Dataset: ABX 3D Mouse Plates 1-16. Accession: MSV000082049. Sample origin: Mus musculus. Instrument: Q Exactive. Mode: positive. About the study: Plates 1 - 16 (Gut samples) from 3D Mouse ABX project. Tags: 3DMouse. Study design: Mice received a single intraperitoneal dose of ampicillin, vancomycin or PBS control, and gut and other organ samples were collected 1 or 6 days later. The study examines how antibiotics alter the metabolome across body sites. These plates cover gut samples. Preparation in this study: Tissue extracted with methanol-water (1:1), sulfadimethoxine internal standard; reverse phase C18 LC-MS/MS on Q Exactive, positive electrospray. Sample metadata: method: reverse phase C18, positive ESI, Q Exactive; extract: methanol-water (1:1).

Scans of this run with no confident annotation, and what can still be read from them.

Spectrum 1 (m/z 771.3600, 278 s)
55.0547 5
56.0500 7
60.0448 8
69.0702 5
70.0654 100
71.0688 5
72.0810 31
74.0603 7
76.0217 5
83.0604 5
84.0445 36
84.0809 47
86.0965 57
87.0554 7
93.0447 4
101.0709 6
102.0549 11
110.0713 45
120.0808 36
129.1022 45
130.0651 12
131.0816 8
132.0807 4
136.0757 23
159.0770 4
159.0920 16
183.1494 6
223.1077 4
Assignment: Fragments with one fitting formula: 159.0920 C10H11N2+, 136.0757 C8H10NO+, 131.0816 C5H11N2O2+, 130.0651 C9H8N+, 129.1022 C6H13N2O+, 120.0808 C8H10N+, 110.0713 C5H8N3+, 102.0549 C4H8NO2+, 101.0709 C4H9N2O+, 87.0554 C3H7N2O+, 86.0965 C5H12N+, 84.0809 C5H10N+, 84.0445 C4H6NO+, 83.0604 C4H7N2+, 74.0603 C3H8NO+, 72.0810 C4H10N+, 70.0654 C4H8N+, 69.0702 C5H9+, 60.0448 C2H6NO+, 56.0500 C3H6N+.

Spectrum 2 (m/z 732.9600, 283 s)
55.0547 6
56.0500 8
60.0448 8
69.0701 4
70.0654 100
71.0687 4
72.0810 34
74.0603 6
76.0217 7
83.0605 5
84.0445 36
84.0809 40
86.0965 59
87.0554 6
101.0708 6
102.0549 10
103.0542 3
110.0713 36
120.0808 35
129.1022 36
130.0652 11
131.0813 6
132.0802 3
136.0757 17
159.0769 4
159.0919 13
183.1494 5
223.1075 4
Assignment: Fragments with one fitting formula: 159.0919 C10H11N2+, 136.0757 C8H10NO+, 131.0813 C5H11N2O2+, 130.0652 C9H8N+, 129.1022 C6H13N2O+, 120.0808 C8H10N+, 110.0713 C5H8N3+, 102.0549 C4H8NO2+, 101.0708 C4H9N2O+, 87.0554 C3H7N2O+, 86.0965 C5H12N+, 84.0809 C5H10N+, 84.0445 C4H6NO+, 74.0603 C3H8NO+, 72.0810 C4H10N+, 70.0654 C4H8N+, 60.0448 C2H6NO+, 56.0500 C3H6N+, 55.0547 C4H7+.

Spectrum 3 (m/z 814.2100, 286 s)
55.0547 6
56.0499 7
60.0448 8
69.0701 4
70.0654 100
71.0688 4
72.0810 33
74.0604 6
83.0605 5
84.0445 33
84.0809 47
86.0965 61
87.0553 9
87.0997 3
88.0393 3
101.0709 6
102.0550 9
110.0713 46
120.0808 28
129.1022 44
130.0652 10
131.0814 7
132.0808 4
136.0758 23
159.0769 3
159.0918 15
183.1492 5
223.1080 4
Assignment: Fragments with one fitting formula: 159.0918 C10H11N2+, 136.0758 C8H10NO+, 131.0814 C5H11N2O2+, 130.0652 C9H8N+, 129.1022 C6H13N2O+, 120.0808 C8H10N+, 110.0713 C5H8N3+, 102.0550 C4H8NO2+, 101.0709 C4H9N2O+, 87.0553 C3H7N2O+, 86.0965 C5H12N+, 84.0809 C5H10N+, 84.0445 C4H6NO+, 74.0604 C3H8NO+, 72.0810 C4H10N+, 70.0654 C4H8N+, 60.0448 C2H6NO+, 56.0499 C3H6N+, 55.0547 C4H7+.

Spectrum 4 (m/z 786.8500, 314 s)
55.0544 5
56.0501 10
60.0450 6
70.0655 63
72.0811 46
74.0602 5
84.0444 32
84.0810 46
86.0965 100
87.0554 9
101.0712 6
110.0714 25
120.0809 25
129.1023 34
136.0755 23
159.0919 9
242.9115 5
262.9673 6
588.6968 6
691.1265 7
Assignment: Fragments with one fitting formula: 159.0919 C10H11N2+, 136.0755 C8H10NO+, 129.1023 C6H13N2O+, 120.0809 C8H10N+, 110.0714 C5H8N3+, 101.0712 C4H9N2O+, 87.0554 C3H7N2O+, 86.0965 C5H12N+, 84.0810 C5H10N+, 84.0444 C4H6NO+, 72.0811 C4H10N+, 70.0655 C4H8N+, 60.0450 C2H6NO+, 56.0501 C3H6N+.
